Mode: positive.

{"Title": "F1", "Precursor": 845.7125, "ions": {"184.0738": 1000, "494.5675": [245, "C34H72N+"], "845.7166": [203, "C48H98N2O7P+ precursor"], "185.0741": 125, "124.9990": 124, "268.0116": 97, "667.6265": 92, "466.5350": [74, "C32H68N+"], "495.5713": 69, "135.1516": 63, "508.5630": 62, "89.9480": 59, "467.5342": 57, "510.5591": [56, "C34H72NO+"]}}
Result: C48H98N2O7P+; most likely C48H94NO7P as [M+NH4]+. No structure assigned. Confidence 0.74. RT 9.9 min.

{"Title": "F2", "Precursor": 845.7100, "ions": {"184.0737": 1000, "495.5692": 138, "494.5682": [108, "C34H72N+"], "466.5304": 87, "845.7121": [80, "C48H98N2O7P+ precursor"], "185.0765": 68, "482.5223": 64, "522.5609": [57, "C35H72NO+"], "315.2590": 56, "828.6935": 54, "522.6018": 53, "466.4855": 52, "508.5515": 52, "843.5604": 52}}
Result: A weak lead: PC O-40:2, C48H94NO7P, [M+NH4]+. Confidence 0.59. RT 10.2 min.

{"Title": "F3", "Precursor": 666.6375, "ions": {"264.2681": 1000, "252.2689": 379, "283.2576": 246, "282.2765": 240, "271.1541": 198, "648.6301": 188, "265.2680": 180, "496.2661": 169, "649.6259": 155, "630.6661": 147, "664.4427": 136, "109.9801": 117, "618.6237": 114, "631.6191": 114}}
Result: Likely the lipid Cer 42:1;O3 (C42H83NO4, [M+H]+). RT 10.5 min.

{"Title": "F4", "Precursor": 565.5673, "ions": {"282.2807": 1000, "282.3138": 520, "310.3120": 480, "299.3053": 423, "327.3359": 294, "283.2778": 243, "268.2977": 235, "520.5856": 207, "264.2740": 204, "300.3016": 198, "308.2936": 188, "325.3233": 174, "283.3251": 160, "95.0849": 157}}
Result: Ion formula probably C36H73N2O2+. RT 11.1 min.

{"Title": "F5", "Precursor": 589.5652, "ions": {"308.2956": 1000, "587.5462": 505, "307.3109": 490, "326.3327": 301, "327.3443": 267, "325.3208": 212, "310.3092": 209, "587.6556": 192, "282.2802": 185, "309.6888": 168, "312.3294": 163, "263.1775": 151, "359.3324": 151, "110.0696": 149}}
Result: [M+H]+ of C38H72N2O2; probably Ethylene dioleamide, CCCCCCCCC=CCCCCCCCC(=O)NCCNC(=O)CCCCCCCC=CCCCCCCCC or a near isomer. RT 11.4 min.

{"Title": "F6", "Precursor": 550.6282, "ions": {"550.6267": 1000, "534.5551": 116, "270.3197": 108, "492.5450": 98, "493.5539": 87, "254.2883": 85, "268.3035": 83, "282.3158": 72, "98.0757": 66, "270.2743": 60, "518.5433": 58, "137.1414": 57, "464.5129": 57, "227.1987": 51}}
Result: Ion formula probably C38H80N+. RT 11.8 min.

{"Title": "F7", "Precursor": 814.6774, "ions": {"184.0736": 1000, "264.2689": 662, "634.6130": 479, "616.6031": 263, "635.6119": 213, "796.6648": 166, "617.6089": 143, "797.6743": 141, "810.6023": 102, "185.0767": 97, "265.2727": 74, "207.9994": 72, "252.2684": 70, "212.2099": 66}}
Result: Losses from the precursor: H2O to 796.6648, C6H12O6 to 634.6130. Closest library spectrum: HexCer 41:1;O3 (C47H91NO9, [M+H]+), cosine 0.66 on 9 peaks; too weak to name it. RT 12.1 min.

{"Title": "F8", "Precursor": 831.6948, "ions": {"184.0731": 1000, "831.6929": [147, "C47H96N2O7P+ precursor"], "264.2727": 127, "631.6220": 124, "361.2684": 113, "648.6226": 108, "630.6138": [102, "C42H80NO2+"], "642.5037": 100, "252.2710": 94, "185.0739": 90, "829.6556": 84, "649.6329": 83, "650.7060": 77, "183.9086": 76}}
Result: Ion formula probably C47H96N2O7P+. RT 12.4 min.

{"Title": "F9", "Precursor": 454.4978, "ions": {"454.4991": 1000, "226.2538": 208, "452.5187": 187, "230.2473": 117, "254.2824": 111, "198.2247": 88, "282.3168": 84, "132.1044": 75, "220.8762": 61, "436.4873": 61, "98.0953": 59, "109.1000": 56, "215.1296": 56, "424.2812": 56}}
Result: Ion formula probably C30H64NO+. RT 12.7 min.

{"Title": "F10", "Precursor": 813.6831, "ions": {"184.0728": 1000, "207.9948": 162, "264.2697": [108, "C18H34N+"], "616.5948": 96, "813.6835": [91, "C47H94N2O6P+ precursor"], "186.0738": 79, "185.0768": 77, "252.2673": [67, "C17H34N+"], "627.5371": 67, "123.1189": 61, "632.6234": 59, "147.9858": 57, "796.6578": [56, "C47H91NO6P+"], "133.0885": 55}}
Result: C47H94N2O6P+; most likely C47H93N2O6P as [M+H]+. No structure assigned. Confidence 0.90. RT 12.7 min.

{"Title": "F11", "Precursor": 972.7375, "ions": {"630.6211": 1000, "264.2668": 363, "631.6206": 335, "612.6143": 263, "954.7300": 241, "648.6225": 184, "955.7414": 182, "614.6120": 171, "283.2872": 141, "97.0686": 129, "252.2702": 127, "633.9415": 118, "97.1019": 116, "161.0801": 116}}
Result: The ion is C54H102NO13+. This scan alone may not settle the call. RT 12.9 min.

{"Title": "F12", "Precursor": 813.6832, "ions": {"184.0726": 1000, "207.9988": 180, "185.0771": 161, "614.6196": [83, "C42H80NO+"], "810.6446": 72, "675.6125": [71, "C39H84N2O4P+"], "264.2701": [63, "C18H34N+"], "109.0978": 47, "124.0869": 47, "494.5656": [47, "C34H72N+"], "115.0741": 41, "172.1418": 41, "165.8779": 40, "337.3275": 40}}
Result: Likely the lipid SM 42:2;O2 (C47H93N2O6P, [M+H]+). Confidence 0.81. RT 13.0 min.

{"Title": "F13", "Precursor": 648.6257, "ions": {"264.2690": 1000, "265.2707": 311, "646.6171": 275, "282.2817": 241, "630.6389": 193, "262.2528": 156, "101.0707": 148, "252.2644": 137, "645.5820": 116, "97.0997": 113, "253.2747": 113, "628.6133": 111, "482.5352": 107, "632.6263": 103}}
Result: Ion formula probably C42H82NO3+. RT 13.1 min.

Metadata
Mass spectrometer: maXis
Study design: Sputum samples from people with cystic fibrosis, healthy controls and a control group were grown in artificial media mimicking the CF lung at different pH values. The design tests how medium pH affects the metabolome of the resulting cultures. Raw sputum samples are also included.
Run type: blank
Project: WinCF pH Experiments
